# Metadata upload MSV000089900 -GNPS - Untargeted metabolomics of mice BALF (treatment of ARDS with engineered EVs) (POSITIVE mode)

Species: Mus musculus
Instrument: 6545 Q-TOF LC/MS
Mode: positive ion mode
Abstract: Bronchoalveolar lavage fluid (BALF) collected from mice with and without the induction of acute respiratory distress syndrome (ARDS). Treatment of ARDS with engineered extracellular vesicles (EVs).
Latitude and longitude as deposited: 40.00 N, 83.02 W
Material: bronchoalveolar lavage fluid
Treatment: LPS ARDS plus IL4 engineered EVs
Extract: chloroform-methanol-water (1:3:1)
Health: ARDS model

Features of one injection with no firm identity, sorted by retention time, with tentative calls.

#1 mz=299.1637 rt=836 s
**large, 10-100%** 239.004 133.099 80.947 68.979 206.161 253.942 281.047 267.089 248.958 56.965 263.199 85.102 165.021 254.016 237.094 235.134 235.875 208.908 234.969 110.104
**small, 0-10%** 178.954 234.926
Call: Ion formula probably C17H24NaO3+. This ion alone may not settle the call. Much of the strong signal is not assigned to this ion.

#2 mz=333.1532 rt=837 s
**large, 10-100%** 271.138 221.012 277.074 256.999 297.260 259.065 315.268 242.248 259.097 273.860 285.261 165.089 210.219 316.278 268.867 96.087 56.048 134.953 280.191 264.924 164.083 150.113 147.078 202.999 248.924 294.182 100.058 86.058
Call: Formula: undetermined. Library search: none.

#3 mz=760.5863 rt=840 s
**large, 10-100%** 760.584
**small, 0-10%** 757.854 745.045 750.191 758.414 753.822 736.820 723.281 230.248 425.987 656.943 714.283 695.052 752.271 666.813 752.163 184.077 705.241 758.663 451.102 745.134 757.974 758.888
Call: Ion formula probably C42H83NO8P+.

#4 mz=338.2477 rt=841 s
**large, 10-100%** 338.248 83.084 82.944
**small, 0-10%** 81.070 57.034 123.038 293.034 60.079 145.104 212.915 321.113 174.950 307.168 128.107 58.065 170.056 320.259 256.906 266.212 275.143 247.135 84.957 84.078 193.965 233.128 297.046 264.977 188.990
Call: Formula: undetermined. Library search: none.

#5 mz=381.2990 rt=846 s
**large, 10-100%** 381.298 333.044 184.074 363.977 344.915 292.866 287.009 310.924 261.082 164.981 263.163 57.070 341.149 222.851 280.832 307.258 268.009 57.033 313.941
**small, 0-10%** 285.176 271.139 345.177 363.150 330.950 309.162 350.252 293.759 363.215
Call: Formula: undetermined. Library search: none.

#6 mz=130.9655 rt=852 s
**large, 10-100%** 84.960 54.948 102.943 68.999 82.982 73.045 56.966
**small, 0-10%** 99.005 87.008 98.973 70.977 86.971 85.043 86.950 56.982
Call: Reads as inorganic or metal-containing ion.

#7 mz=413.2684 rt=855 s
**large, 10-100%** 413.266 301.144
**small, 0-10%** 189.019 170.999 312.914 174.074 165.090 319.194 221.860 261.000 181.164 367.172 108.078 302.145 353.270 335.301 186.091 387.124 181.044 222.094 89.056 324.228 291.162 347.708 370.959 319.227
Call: Fragments: 353.270 C21H37O4+, 165.090 C8H14NaO2+. The ion is C24H38NaO4+.

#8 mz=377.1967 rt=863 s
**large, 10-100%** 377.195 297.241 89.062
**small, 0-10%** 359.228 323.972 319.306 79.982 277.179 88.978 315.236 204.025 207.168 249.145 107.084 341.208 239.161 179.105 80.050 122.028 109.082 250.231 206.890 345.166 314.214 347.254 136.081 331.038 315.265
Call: Precursor loses SO3 to 297.241. Formula: undetermined. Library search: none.

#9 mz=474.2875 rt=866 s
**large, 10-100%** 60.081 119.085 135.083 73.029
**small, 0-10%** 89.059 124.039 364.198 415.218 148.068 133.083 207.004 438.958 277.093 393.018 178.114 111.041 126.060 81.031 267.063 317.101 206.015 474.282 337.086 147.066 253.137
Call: Formula: undetermined. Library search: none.

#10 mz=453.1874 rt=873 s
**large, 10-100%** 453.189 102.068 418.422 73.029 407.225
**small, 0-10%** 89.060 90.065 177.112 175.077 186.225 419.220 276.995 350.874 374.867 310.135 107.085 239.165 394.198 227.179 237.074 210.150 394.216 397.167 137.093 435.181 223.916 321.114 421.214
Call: Formula: undetermined. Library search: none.

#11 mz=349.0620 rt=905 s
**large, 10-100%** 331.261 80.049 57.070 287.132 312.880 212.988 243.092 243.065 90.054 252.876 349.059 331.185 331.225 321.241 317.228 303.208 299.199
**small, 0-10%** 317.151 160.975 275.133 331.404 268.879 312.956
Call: Formula: undetermined. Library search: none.

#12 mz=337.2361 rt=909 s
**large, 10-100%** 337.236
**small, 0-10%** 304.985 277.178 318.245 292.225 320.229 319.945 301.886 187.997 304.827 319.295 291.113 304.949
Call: Ion formula probably C18H34NaO4+. This ion alone may not settle the call.

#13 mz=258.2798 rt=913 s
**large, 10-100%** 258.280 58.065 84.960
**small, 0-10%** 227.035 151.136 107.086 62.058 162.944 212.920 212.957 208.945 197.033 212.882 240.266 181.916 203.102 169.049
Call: Ion formula probably C16H36NO+.

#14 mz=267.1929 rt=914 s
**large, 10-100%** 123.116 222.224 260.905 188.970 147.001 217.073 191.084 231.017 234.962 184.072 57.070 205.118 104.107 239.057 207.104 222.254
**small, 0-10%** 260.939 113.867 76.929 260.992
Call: Formula: undetermined. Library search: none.

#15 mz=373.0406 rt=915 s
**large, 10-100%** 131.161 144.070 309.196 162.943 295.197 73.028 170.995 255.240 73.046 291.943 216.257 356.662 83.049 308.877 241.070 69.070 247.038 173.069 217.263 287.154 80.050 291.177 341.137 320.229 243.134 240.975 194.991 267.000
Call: Formula: undetermined. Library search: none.

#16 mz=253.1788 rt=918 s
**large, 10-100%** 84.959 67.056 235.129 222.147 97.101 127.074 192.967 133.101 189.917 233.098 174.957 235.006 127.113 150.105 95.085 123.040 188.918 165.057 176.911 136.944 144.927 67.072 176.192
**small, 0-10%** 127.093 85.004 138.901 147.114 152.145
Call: Formula: undetermined. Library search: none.

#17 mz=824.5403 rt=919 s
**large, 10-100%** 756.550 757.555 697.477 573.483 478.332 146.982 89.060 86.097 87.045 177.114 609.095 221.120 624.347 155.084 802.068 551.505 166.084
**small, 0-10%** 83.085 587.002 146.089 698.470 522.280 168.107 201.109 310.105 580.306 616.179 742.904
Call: Formula: undetermined. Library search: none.

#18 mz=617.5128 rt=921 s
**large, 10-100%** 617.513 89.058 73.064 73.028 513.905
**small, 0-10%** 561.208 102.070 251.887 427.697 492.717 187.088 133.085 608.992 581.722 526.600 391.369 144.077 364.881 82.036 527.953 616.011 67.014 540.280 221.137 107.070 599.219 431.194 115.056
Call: Formula: undetermined. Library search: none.

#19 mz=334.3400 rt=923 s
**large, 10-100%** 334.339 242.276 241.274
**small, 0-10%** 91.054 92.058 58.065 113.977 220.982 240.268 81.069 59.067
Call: Formula: undetermined. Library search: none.
